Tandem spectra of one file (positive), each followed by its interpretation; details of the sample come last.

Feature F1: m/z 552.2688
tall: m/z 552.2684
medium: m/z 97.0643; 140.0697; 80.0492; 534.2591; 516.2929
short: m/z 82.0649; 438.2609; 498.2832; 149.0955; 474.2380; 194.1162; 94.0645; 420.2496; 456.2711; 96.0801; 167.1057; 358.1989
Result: Precursor loses H2O to 534.2591, HCl to 516.2929. By mass alone: 167.1057 C10H15O2+, 149.0955 C10H13O+, 140.0697 C7H10NO2+, 97.0643 C6H9O+, 96.0801 C6H10N+, 94.0645 C6H8N+, 82.0649 C5H8N+, 80.0492 C5H6N+. Ranked ion formulas (unconfirmed): C29H43ClNO7+ (100% of fragment height). It comes off at 8.1 min.

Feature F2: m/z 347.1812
tall: m/z 347.1801 [C18H28NaO5+ precursor]
medium: m/z 176.0726
short: m/z 299.2029; 194.0834; 329.1725; 177.0751; 195.0864; 119.0847 [C9H11+]; 157.1002 [C12H13+]; 171.1156 [C13H15+]; 283.1669; 110.0591; 107.0849 [C8H11+]; 301.1776; 161.0946 [C11H13O+]; 109.1003 [C8H13+]; 121.1004 [C9H13+]; 287.1615 [C18H23O3+ loss of H5NaO2]
Result: Ion formula probably C18H28NaO5+. This ion alone may not settle the call. Confidence 0.56. It comes off at 7.9 min.

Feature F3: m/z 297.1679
tall: m/z 193.1212 [C12H17O2+]
medium: m/z 261.1473 [C16H21O3+ loss of 2 H2O]; 109.0642 [C7H9O+]; 232.9269; 151.0747 [C9H11O2+]; 243.1363 [C16H19O2+ loss of 3 H2O]; 250.9377; 279.1592
short: m/z 219.1371 [C14H19O2+ loss of C2H6O3]; 187.1111 [C13H15O+]; 85.0645 [C5H9O+]; 235.1677 [C15H23O2+ loss of CH2O3]; 177.0902 [C11H13O2+]; 145.1004 [C11H13+]; 297.1697 [C16H25O5+ precursor]; 265.1434; 195.1002 [C11H15O3+]; 135.0795 [C9H11O+]
Result: C16H25O5+; most likely C16H24O5 as [M+H]+. No structure assigned. Confidence 0.71. It comes off at 7.9 min.

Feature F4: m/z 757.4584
tall: m/z 757.4592 [C42H65N2O10+ precursor]
medium: m/z 697.4393 [C40H61N2O8+ loss of C2H4O2]; 679.4257 [C40H59N2O7+ loss of C2H6O3]; 739.4498 [C42H63N2O9+ loss of H2O]
short: m/z 248.2001 [C16H26NO+]; 661.4202; 89.0595; 98.0957 [C6H12N+]; 624.6920
Result: C42H65N2O10+; most likely C42H64N2O10 as [M+H]+. No structure assigned. Confidence 0.74. It comes off at 8.0 min.
Candidates for C42H64N2O10 [M+H]+, with the chance of each: CNCCNCC1(O)C2OC(=O)C=C2C2C(CC3(O)C2(C)CCC2C3(O)CC3CC(C(C)C4CCCC4)CCC4C(O)CCC2(C=O)C34OC(C)=O)C1O (in silico) 5%; CNCCNCC1(O)C2OC(=O)C=C2C2C(CC3(OC(C)=O)C2(C)CCC2C3(O)CC3CC(C(C)C4CCCC4)CCC4C(O)CCC2(C=O)C34O)C1O (in silico) 3%; CNCCNCC1(O)C2OC(=O)C=C2C2C(CC3(O)C2(C)CCC2C3(O)CC3CC(C(C)C4CCCC4)CCC4C(OC(C)=O)CCC2(C=O)C34O)C1O (in silico) 3%; something else 89%

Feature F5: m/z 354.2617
tall: m/z 257.1519; 319.1889
medium: m/z 137.0956 [C9H13O+]; 277.1779 [C17H25O3+ loss of C3H11NO]; 109.1006 [C8H13+]; 291.1935 [C18H27O3+ loss of C2H9NO]; 103.0748 [C5H11O2+]; 127.1108 [C8H15O+]; 235.0949; 105.0694 [C8H9+]; 143.0844 [C11H11+]; 91.0537 [C7H7+]; 95.0849 [C7H11+]; 173.0588 [C11H9O2+]; 107.0847 [C8H11+]; 337.2013; 119.0847 [C9H11+]; 189.1262 [C13H17O+]
Result: C20H36NO4+; most likely C20H32O4 as [M+NH4]+. No structure assigned. Confidence 0.77. It comes off at 8.2 min.

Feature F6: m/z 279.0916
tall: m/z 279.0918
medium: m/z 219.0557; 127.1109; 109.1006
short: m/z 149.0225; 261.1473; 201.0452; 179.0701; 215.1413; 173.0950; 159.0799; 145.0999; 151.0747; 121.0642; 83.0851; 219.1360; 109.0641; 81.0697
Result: Ion formula probably C18H16OP+. This scan alone may not settle the call. It comes off at 8.1 min.

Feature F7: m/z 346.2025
tall: m/z 176.0729 [C7H14NO2S+]; 194.0834 [C7H16NO3S+]; 346.2029 [C17H32NO4S+ precursor]; 135.0796 [C9H11O+]
medium: m/z 136.0830; 298.1996 [C16H28NO4+ loss of CH4S]; 235.1142 [C14H19OS+]; 328.1925 [C17H30NO3S+ loss of H2O]; 158.0626 [C7H12NOS+]; 110.0593 [C6H8NO+]; 128.0699 [C6H10NO2+]; 234.1108
short: m/z 159.0464 [C7H11O2S+]; 107.0850 [C8H11+]; 135.1163 [C10H15+]; 85.0645 [C5H9O+]; 81.0695 [C6H9+]; 93.0695 [C7H9+]
Result: Ion formula probably C17H32NO4S+. This scan alone may not settle the call. Confidence 0.85. It comes off at 7.9 min.

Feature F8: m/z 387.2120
tall: m/z 199.0717 [C6H16O5P+]; 98.9836 [H4O4P+]; 187.0355 [C4H12O6P+]; 115.0859
medium: m/z 101.0955 [C6H13O+]; 287.1236 [C10H24O7P+]; 83.0852 [C6H11+]; 387.2149 [C16H36O8P+ precursor]; 89.0592 [C4H9O2+]; 143.0096 [C2H8O5P+]; 299.1591 [C12H28O6P+ loss of C4H8O2]; 124.9991 [C2H6O4P+]; 352.2187; 130.0852; 169.0254 [C4H10O5P+]; 369.3096
short: m/z 355.2938; 337.2825
Result: C16H36O8P+; most likely C16H35O8P as [M+H]+. No structure assigned. Likely class: Organic phosphoric acids and derivatives. Confidence 0.81. It comes off at 8.0 min.
Candidates for C16H35O8P [M+H]+, with the chance of each: CCCCOCCOP(=O)(OCCOCCO)OCCOCCCC (in silico) 21%; something else 79%

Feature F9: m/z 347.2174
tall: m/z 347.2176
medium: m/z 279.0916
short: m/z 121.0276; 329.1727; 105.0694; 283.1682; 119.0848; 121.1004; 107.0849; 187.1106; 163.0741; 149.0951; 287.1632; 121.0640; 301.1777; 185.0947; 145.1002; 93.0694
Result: By mass alone: 149.0951 C10H13O+, 145.1002 C11H13+, 121.1004 C9H13+, 121.0640 C8H9O+, 119.0848 C9H11+, 107.0849 C8H11+, 105.0694 C8H9+, 93.0694 C7H9+. It comes off at 8.0 min.

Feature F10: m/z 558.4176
tall: m/z 117.0903 [C6H13O2+]
medium: m/z 175.1320 [C9H19O3+]; 233.1736 [C12H25O4+]; 115.0746 [C6H11O2+]
short: m/z 99.0798 [C6H11O+]; 131.0695 [C6H11O3+]; 101.0956 [C6H13O+]; 541.3901 [C27H57O10+ loss of NH3]; 87.0437 [C4H7O2+]; 291.2150; 145.0854; 251.1833
Result: Tentatively PPG (9), CC(O)COC(C)COC(C)COC(C)COC(C)COC(C)COC(C)COC(C)COC(C)CO (C27H56O10, [M+NH4]+). Likely class: Organooxygen compounds. Confidence 0.66. It comes off at 8.1 min.
Candidates for C27H56O10 [M+NH4]+, with the chance of each: PPG (9), CC(O)COC(C)COC(C)COC(C)COC(C)COC(C)COC(C)COC(C)COC(C)CO 66%; something else 34%

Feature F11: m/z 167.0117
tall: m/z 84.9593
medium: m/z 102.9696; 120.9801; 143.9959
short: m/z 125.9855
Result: Reads as inorganic or metal-containing ion. Confidence 0.80. It comes off at 8.0 min.

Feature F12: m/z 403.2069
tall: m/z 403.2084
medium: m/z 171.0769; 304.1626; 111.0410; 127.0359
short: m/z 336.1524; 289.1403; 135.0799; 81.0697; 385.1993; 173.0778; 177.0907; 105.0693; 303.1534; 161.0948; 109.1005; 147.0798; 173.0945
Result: By mass alone: 173.0945 C12H13O+, 135.0799 C9H11O+, 109.1005 C8H13+, 105.0693 C8H9+, 81.0697 C6H9+. It comes off at 8.0 min.

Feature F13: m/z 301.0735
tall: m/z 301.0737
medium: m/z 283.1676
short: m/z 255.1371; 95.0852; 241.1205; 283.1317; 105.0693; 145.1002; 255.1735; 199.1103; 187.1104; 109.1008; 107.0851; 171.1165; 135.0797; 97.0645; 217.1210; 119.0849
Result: Ion formula probably C18H15NaOP+. This ion alone may not settle the call. It comes off at 8.1 min.

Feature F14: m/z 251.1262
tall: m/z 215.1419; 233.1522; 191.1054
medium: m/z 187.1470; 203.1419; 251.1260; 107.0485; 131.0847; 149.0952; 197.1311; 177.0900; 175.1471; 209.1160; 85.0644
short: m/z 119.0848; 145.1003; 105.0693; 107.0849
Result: Ion formula probably C14H19O4+. It comes off at 8.2 min.

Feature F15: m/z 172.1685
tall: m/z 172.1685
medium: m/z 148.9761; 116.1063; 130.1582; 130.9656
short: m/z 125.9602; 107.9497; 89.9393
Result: Composition C10H22NO+; not identified further. It comes off at 7.9 min.

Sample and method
Source given for the study: environmental samples
MS platform: Q Exactive
Study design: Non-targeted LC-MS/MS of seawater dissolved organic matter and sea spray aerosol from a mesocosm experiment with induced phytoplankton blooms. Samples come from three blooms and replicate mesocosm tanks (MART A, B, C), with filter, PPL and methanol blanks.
Material: seawater dissolved organic matter
Extract: PPL solid-phase extraction
Bloom: 3
Setting: BEAST 2018 mesocosm experiment
Title: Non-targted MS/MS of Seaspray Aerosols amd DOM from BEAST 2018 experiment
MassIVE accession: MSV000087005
